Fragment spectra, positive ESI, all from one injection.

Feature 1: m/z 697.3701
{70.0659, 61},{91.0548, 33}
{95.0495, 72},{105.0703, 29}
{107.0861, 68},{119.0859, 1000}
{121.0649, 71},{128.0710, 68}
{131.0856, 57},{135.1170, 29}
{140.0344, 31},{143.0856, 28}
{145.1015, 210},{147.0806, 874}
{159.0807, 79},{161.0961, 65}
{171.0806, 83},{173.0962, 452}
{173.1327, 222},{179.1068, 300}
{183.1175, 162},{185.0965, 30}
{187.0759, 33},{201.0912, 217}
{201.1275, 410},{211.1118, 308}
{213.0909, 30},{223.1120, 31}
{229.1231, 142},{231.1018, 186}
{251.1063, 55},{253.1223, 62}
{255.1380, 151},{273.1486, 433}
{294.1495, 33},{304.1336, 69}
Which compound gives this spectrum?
Small ions: 173.1327 C13H17+, 171.0806 C12H11O+, 159.0807 C11H11O+, 147.0806 C10H11O+, 145.1015 C11H13+, 131.0856 C10H11+, 128.0710 C6H10NO2+, 121.0649 C8H9O+, 119.0859 C9H11+, 107.0861 C8H11+, 95.0495 C6H7O+. Formula: undetermined. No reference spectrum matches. RT 169 s.

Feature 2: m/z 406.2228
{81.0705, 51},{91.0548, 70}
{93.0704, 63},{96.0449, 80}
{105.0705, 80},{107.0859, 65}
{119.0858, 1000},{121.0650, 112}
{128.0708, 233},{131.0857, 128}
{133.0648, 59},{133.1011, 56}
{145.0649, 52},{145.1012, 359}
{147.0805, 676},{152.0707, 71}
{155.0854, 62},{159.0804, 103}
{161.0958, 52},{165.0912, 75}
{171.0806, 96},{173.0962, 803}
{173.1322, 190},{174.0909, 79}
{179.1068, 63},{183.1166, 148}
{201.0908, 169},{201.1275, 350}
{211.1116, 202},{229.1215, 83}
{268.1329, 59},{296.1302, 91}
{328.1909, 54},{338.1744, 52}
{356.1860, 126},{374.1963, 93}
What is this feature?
Small ions: 171.0806 C12H11O+, 152.0707 C8H10NO2+, 145.0649 C10H9O+, 133.0648 C9H9O+, 131.0857 C10H11+, 128.0708 C6H10NO2+, 121.0650 C8H9O+, 119.0858 C9H11+, 107.0859 C8H11+, 105.0705 C8H9+, 96.0449 C5H6NO+, 93.0704 C7H9+, 91.0548 C7H7+, 81.0705 C6H9+. Formula: undetermined. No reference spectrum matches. RT 166 s.

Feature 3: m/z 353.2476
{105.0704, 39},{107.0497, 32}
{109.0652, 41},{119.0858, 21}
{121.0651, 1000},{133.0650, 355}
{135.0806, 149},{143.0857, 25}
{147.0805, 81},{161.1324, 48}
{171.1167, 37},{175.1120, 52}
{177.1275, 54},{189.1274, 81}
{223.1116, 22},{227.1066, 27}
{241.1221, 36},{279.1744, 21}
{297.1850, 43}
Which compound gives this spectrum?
Small ions: 147.0805 C10H11O+, 135.0806 C9H11O+, 133.0650 C9H9O+, 121.0651 C8H9O+. Formula: undetermined. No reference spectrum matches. RT 167 s.

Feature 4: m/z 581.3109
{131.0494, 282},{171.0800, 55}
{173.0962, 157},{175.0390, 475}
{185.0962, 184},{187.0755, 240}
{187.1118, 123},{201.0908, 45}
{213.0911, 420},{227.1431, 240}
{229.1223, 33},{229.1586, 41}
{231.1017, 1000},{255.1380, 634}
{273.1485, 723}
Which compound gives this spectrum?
Small ions: 173.0962 C12H13O+, 131.0494 C9H7O+. Formula: undetermined. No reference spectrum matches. RT 167 s.

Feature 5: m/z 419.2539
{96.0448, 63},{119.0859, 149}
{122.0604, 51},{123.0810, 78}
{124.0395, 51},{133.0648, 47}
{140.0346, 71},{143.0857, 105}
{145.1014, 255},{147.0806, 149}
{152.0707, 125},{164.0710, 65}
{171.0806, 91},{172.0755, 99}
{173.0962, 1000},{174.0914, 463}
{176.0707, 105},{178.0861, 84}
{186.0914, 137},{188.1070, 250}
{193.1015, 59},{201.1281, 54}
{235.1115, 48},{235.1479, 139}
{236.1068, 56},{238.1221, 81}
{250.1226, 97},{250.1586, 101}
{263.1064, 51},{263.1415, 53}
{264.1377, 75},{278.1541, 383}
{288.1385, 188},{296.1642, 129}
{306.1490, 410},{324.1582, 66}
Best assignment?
Reads as calcium adduct ion (CaC17H39N4O5+). Confidence 0.63. RT 166 s.

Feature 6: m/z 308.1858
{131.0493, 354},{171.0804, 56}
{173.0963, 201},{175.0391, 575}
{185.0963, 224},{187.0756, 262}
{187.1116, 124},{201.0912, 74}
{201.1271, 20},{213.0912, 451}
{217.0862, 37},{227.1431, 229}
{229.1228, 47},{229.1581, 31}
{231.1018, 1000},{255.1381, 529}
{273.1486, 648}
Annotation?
Small ions: 173.0963 C12H13O+, 131.0493 C9H7O+. Formula: undetermined. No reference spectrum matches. RT 165 s.

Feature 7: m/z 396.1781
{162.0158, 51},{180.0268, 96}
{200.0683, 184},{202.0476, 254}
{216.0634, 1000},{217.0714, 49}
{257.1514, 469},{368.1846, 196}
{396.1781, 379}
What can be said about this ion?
Formula: undetermined. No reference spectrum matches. RT 167 s.

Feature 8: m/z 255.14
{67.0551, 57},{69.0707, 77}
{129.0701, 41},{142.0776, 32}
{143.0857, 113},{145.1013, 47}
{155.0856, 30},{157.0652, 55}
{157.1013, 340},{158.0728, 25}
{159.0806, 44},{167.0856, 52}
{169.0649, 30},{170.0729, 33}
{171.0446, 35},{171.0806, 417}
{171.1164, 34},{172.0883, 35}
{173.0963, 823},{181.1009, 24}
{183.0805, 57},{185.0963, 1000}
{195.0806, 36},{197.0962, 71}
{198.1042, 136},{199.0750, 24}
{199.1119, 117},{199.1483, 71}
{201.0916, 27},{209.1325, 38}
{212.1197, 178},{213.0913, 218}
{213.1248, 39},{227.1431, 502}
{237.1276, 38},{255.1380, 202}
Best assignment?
Small ions: 173.0963 C12H13O+, 171.0806 C12H11O+, 157.1013 C12H13+, 143.0857 C11H11+. Formula: undetermined. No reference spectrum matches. RT 167 s.

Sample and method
Sample origin: Penicillium sp.
Mass spectrometer: Q-Exactive Plus
Study design: Penicillium sp. was grown on potato dextrose broth that had been depleted by solid-phase extraction, over successive generations. The design probes how depleted medium affects metabolite production.
Preparation in this study: Q-Exactive Plus, data-dependent MS2, positive mode.
Medium: potato dextrose broth, SPE-depleted
Method: Q-Exactive Plus, ddMS2, positive mode
Data set: Penicillium sp SPE DepletedMedia
MassIVE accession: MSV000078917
